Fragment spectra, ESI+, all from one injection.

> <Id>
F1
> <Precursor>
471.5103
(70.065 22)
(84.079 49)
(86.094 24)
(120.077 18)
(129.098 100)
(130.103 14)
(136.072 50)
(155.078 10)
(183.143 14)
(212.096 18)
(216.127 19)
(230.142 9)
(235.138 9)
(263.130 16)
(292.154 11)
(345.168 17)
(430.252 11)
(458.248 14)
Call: Small ions: 70.065 C4H8N+. Possible markers: 70.065 (proline immonium). Observed at 211 s.

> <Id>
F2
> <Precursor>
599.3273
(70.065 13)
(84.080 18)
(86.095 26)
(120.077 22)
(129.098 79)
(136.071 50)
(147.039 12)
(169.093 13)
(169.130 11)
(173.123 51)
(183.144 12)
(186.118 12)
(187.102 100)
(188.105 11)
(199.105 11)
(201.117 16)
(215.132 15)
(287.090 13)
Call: Small ions: 84.080 C5H10N+, 70.065 C4H8N+. Possible markers: 84.080 (lysine or pipecolate immonium). Observed at 212 s.

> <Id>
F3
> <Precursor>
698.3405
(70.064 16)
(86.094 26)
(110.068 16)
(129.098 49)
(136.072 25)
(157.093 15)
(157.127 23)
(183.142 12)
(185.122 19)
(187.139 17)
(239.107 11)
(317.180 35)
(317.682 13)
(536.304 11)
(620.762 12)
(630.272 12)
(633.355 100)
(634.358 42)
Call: Small ions: 70.064 C4H8N+. Possible markers: 70.064 (proline immonium). Observed at 219 s.

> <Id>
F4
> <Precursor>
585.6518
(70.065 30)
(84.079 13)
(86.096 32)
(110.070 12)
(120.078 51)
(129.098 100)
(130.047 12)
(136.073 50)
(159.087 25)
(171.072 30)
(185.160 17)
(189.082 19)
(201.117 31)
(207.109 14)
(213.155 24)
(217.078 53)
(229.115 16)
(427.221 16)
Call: Small ions: 86.096 C5H12N+, 70.065 C4H8N+. Possible markers: 86.096 (leucine or isoleucine immonium), 70.065 (proline immonium). Observed at 222 s.

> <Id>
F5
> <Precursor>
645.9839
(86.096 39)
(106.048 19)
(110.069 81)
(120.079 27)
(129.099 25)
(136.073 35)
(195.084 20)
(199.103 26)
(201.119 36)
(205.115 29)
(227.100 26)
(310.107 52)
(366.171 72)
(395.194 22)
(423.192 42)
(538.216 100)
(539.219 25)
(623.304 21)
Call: Small ions: 86.096 C5H12N+. Possible markers: 86.096 (leucine or isoleucine immonium). Observed at 224 s.

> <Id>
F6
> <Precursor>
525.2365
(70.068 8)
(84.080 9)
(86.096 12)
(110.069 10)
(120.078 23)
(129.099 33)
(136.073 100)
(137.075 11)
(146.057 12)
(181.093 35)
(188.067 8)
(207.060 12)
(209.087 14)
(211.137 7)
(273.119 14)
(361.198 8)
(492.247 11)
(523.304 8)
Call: Small ions: 86.096 C5H12N+, 84.080 C5H10N+. Observed at 224 s.

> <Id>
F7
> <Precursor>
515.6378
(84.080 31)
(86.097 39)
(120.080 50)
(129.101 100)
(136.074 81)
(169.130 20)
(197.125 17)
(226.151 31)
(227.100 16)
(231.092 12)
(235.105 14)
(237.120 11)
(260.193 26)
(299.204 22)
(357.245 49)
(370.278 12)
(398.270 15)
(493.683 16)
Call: Small ions: 86.097 C5H12N+, 84.080 C5H10N+. Possible markers: 86.097 (leucine or isoleucine immonium), 84.080 (lysine or pipecolate immonium). Observed at 259 s.

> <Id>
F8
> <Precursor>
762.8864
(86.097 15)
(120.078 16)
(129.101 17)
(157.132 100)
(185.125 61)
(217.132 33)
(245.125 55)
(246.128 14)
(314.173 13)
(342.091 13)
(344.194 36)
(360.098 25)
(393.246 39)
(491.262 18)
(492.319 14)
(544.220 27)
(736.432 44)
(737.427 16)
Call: Small ions: 86.097 C5H12N+. Possible markers: 86.097 (leucine or isoleucine immonium). Observed at 260 s.

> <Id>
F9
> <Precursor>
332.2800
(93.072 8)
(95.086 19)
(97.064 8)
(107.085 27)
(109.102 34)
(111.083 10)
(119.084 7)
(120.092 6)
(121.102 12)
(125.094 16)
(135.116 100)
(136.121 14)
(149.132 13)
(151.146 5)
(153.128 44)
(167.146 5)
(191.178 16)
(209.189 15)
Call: C18H38NO4+; most likely C18H34O4 as [M+NH4]+. No structure assigned. (p = 0.87). Observed at 348 s.
Candidates for C18H34O4 [M+NH4]+, with the chance of each: CC(C)CC(C)(C#CC(C)(CC(C)C)OCCO)OCCO 29%; something else 71%
Peaks: 95.086 C7H11+; 97.064 C6H9O+; 107.085 C8H11+; 121.102 C9H13+; 135.116 C10H15+; 149.132 C11H17+; 153.128 C10H17O+

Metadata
Organism or sample type: Solanum tuberosum
Acquired on: maXis
Study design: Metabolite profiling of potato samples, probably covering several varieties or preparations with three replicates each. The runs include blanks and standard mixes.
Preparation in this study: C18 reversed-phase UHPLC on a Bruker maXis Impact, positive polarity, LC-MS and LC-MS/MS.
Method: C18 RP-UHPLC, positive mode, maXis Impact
Project: Food potato 2018
Tags: Food, potato
